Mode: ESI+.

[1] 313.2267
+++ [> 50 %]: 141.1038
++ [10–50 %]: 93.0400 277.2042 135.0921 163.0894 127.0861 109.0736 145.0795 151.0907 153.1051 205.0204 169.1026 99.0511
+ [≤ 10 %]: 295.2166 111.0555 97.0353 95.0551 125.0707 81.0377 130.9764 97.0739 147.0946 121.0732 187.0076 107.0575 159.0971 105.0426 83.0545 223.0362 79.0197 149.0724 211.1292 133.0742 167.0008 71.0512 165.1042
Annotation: Precursor loses 2 H2O to 277.2042. Small ions: 135.0921 C8H11N2+, 125.0707 C6H9N2O+, 111.0555 C5H7N2O+. No confident formula. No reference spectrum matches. Eluted at 246 s.

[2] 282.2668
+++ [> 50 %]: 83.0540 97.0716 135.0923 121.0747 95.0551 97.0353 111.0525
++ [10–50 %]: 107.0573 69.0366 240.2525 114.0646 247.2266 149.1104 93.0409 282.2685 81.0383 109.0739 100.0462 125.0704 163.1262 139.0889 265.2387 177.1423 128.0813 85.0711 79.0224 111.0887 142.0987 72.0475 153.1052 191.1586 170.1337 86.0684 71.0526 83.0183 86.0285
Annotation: Precursor loses NH3 to 265.2387. No confident formula. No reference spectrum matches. Eluted at 357 s.

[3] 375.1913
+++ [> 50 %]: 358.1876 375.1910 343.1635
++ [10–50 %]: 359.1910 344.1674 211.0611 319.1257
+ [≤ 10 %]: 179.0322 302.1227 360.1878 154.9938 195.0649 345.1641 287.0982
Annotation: Tentative composition C20H27N2O5+. This ion alone may not settle the call. Eluted at 278 s.

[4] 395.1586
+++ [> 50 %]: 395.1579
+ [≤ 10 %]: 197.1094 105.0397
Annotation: Tentative composition C20H24N2NaO5+. A better scan would help confirm this. Eluted at 340 s.

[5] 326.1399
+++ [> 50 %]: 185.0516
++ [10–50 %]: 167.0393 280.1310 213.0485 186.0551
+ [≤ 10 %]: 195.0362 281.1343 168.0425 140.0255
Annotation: Tentative composition C19H20NO4+. Much of the strong signal is not assigned to this ion. Eluted at 279 s.

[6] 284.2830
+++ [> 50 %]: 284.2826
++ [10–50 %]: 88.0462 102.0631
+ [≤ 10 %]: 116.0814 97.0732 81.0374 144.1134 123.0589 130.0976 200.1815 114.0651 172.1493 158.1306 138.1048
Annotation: No confident formula. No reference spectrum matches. Eluted at 383 s.

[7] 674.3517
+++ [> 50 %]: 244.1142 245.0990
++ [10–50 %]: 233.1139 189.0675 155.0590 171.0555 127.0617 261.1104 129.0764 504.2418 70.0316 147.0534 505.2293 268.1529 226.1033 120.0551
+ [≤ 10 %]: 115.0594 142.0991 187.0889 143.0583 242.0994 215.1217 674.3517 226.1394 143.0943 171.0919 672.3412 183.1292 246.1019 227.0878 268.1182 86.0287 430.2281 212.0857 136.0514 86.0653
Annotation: Small ions: 171.0919 C11H11N2+, 120.0551 C6H6N3+. No confident formula. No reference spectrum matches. Eluted at 157 s.

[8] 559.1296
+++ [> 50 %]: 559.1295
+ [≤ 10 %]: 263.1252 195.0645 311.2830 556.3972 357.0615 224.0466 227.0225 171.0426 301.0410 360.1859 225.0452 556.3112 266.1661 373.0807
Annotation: Tentative composition C26H25ClN6NaO3S+. A better scan would help confirm this. (p = 0.69). Eluted at 371 s.
Possible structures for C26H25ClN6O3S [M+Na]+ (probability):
N#CCCN(C1CCCC1)S(=O)(=O)c1ccc(Nc2ncc3c(n2)-c2ccc(Cl)cc2NC(=O)C3)cc1 (8%)
[C-]#[N+]CCN(C1CCCC1)S(=O)(=O)c1ccc(Nc2ncc3c(n2)-c2ccc(Cl)cc2NC(=O)C3)cc1 (3%)
none of these (89%)
Peaks:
559.1295: C26H25ClN6NaO3S+ precursor
357.0615: C17H11ClN6Na+

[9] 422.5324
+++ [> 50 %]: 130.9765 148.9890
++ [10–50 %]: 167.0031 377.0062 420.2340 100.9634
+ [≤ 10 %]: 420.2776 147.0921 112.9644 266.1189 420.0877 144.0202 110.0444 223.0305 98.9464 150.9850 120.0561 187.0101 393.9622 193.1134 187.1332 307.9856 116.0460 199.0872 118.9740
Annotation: Reads as inorganic or metal-containing ion. (p = 0.80). Eluted at 263 s.

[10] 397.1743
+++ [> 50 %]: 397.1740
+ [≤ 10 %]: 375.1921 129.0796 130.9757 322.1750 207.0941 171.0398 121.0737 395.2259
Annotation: Tentative composition C20H26N2NaO5+. A better scan would help confirm this. Eluted at 277 s.

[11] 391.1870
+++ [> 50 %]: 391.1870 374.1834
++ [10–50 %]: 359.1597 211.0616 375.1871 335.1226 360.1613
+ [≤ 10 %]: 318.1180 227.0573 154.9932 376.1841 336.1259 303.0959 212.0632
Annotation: Precursor loses CH4O to 359.1597, C4H8 to 335.1226. No confident formula. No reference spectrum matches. Eluted at 267 s.

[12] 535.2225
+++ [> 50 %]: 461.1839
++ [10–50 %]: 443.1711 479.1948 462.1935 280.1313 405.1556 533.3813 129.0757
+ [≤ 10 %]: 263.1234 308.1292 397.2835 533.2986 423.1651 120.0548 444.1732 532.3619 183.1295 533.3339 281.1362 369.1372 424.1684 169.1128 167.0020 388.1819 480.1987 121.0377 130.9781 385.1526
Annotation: Candidate ion formulas, none certain: C21H41N2NaO8PS+ 0.09. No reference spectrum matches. Eluted at 291 s.

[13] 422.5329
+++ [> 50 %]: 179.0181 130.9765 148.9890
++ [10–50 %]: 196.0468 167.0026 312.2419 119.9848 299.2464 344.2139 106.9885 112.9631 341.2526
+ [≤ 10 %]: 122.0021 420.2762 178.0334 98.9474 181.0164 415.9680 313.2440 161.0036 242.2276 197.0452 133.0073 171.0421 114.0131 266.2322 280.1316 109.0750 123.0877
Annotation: Reads as inorganic or metal-containing ion. A better scan would help confirm this. (p = 0.78). Eluted at 303 s.

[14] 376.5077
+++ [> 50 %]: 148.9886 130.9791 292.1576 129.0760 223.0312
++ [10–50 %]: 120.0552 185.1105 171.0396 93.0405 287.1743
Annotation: Reads as inorganic or metal-containing ion. A better scan would help confirm this. (p = 0.78). Eluted at 260 s.

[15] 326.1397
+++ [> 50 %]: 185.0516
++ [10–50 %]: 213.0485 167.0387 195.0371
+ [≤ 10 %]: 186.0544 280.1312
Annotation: Tentative composition C19H20NO4+. Much of the strong signal is not assigned to this ion. Eluted at 240 s.

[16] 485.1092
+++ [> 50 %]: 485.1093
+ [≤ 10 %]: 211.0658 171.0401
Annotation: Reads as siloxane background ion. A better scan would help confirm this. (p = 0.93). Eluted at 347 s.

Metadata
Species: Micrococcus sp.
Instrument: impact HD
Setting: human skin isolate
Material: culture extract of skin isolate
Extract: SPE HLB, 100% MeOH elution
Medium: TSB
Data set: Human Skin Microbiome Isolates
Repository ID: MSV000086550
